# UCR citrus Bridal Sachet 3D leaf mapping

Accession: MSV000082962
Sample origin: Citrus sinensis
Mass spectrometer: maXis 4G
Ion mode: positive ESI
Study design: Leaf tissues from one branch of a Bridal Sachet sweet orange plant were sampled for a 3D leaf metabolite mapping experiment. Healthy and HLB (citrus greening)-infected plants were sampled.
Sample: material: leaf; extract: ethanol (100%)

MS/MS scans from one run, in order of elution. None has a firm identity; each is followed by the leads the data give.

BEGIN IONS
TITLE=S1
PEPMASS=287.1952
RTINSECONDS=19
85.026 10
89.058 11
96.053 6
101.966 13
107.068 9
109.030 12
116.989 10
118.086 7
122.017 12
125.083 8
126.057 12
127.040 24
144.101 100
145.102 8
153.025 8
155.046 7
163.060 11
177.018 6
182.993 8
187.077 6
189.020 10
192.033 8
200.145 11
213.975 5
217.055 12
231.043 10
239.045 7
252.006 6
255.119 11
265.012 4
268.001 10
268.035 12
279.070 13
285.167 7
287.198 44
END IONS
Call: Tentative composition C14H27N2O4+. This scan alone may not settle the call.

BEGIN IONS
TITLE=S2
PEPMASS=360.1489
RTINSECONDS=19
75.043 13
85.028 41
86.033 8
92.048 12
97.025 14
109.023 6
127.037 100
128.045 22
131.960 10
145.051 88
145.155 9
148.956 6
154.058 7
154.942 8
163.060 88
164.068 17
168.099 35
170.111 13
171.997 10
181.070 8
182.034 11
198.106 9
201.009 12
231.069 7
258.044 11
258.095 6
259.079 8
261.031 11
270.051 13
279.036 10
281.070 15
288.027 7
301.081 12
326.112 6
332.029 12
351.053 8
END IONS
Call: Main product ions: 163.060 C6H11O5+, 145.051 C6H9O4+, 85.028 C4H5O2+, 75.043 C3H7O2+. Ion formula C12H26NO11+; adduct and structure open. Likely class: Organooxygen compounds. (p = 0.99)

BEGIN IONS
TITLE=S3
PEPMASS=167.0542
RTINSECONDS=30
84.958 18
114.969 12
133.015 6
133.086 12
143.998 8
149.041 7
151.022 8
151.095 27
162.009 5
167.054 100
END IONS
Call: Tentative composition C5H11O6+. This scan alone may not settle the call.

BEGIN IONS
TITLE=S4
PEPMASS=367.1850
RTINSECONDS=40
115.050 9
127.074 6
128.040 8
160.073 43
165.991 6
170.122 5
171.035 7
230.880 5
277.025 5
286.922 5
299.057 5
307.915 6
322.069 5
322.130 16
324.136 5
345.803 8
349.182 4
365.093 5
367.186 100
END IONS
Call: Ion formula C18H27N2O6+; adduct and structure open. This scan alone may not settle the call.

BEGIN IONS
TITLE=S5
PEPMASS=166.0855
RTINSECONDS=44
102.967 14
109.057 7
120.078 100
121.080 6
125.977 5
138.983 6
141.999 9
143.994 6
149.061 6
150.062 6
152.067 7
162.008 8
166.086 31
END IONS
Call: Ion formula C9H12NO2+; adduct and structure open. This scan alone may not settle the call.

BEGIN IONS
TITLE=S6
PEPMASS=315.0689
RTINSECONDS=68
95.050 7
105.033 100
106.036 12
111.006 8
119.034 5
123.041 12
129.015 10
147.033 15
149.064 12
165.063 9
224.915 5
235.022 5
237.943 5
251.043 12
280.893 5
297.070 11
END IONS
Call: Tentative composition C13H15O9+. This ion alone may not settle the call. (p = 0.81)

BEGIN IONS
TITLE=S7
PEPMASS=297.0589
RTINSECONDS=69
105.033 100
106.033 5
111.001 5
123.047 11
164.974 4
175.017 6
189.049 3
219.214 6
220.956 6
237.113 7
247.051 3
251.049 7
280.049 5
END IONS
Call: C13H13O8+; most likely C13H12O8 as [M+H]+. No structure assigned. This scan alone may not settle the call. (p = 0.72).
Structure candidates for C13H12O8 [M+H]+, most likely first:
- 2-(2-benzoyloxy-2-oxoethyl)-2-hydroxybutanedioic acid, O=C(O)CC(O)(CC(=O)OC(=O)c1ccccc1)C(=O)O 0.08
- 2-benzoyloxypropane-1,2,3-tricarboxylic acid, O=C(O)CC(CC(=O)O)(OC(=O)c1ccccc1)C(=O)O 0.05
- something else 0.87

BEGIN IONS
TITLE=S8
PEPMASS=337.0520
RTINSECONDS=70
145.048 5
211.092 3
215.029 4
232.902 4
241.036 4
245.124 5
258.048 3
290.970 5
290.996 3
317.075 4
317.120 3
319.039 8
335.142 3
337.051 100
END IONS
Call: Neutral losses: H2O to 319.039. Ion formula C13H14NaO9+; adduct and structure open. This ion alone may not settle the call.

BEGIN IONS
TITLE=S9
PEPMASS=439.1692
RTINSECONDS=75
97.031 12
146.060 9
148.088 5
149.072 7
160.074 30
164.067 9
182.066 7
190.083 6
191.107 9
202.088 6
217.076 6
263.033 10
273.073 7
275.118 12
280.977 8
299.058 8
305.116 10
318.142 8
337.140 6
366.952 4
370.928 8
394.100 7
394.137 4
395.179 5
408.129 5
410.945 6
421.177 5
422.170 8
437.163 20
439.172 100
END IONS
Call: Neutral losses: CH5N to 408.129, CO2 to 395.179. C20H27N2O9+; most likely C20H26N2O9 as [M+H]+. No structure assigned. This scan alone may not settle the call. (p = 0.93).
Structure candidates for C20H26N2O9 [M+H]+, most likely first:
- CNCCc1c[nH]c2ccc(OC3OC(COC(=O)CC(=O)O)C(O)C(O)C3O)cc12 (in silico) 0.16
- something else 0.84

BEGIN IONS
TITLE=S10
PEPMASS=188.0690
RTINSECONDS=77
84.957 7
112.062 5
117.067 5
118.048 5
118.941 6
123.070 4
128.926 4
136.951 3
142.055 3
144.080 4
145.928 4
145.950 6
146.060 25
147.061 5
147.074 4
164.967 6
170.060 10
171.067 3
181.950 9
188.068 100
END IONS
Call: Neutral losses: CO2 to 144.080.

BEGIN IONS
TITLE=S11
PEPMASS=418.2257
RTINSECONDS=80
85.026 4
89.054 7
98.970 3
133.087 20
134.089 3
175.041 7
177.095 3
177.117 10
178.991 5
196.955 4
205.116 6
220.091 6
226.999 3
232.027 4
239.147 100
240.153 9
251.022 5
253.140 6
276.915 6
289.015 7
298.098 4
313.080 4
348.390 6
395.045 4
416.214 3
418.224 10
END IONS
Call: C16H36NO11+; most likely C16H32O11 as [M+NH4]+. No structure assigned. Likely class: Organooxygen compounds. This scan alone may not settle the call. (p = 0.93).
Structure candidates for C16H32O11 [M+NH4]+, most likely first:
- OCCOCCOCCOCCOCCOC1OC(CO)C(O)C(O)C1O (in silico) 0.18
- something else 0.82

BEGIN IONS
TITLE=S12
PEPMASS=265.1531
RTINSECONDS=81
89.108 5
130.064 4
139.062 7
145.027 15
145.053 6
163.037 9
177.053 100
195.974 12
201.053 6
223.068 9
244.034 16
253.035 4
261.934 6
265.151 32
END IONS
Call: Tentatively Feruloylputrescine, COc1cc(C=CC(=O)NCCCCN)ccc1O or a related isomer (C14H20N2O3, [M+H]+). This scan alone may not settle the call. (p = 0.54).
Structure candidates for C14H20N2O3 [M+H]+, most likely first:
- Feruloylputrescine, COc1cc(C=CC(=O)NCCCCN)ccc1O 0.34
- COc1ccc(C=CC(=O)NCCCCN)cc1O 0.05
- something else 0.61

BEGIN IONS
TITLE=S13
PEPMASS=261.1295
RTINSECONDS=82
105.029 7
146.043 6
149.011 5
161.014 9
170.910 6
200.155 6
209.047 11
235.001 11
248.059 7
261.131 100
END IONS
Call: Tentative composition C10H22NaO6+. This ion alone may not settle the call.

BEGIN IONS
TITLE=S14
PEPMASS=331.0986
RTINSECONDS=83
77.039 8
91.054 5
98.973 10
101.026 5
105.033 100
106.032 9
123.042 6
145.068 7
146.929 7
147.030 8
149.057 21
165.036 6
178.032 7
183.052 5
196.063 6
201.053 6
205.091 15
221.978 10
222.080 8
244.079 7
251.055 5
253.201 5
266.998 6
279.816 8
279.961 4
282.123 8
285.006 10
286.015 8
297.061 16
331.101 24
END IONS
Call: Assigned ions: 201.053 C12H9O3+, 165.036 C9H9OS+, 145.068 C7H13OS+, 105.033 C7H5O+, 98.973 H3O4S+, 77.039 C6H5+. Tentative composition C18H19O4S+. (p = 0.59).
Structure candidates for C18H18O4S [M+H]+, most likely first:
- 2-(2-benzoyloxyethylsulfanyl)ethyl benzoate, O=C(OCCSCCOC(=O)c1ccccc1)c1ccccc1 0.31
- something else 0.69

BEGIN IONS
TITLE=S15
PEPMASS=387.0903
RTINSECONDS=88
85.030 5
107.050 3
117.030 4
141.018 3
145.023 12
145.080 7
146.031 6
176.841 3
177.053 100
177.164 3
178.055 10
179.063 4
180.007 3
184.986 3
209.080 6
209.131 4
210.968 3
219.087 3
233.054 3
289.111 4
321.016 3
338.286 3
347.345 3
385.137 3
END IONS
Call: C16H19O11+; most likely C16H18O11 as [M+H]+. No structure assigned. This scan alone may not settle the call. (p = 0.92).
Structure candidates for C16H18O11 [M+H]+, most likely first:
- O-Feruloylgalactaric acid, COc1cc(C=CC(=O)OC(C(=O)O)C(O)C(O)C(O)C(=O)O)ccc1O 0.26
- something else 0.74

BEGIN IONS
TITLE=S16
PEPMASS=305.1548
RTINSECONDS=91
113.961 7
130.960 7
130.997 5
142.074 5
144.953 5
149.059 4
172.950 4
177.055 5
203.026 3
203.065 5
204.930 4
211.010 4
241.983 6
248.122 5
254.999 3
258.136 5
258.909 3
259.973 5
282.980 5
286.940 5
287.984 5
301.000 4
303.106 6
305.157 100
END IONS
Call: Ion formula C12H26NaO7+; adduct and structure open. This ion alone may not settle the call.
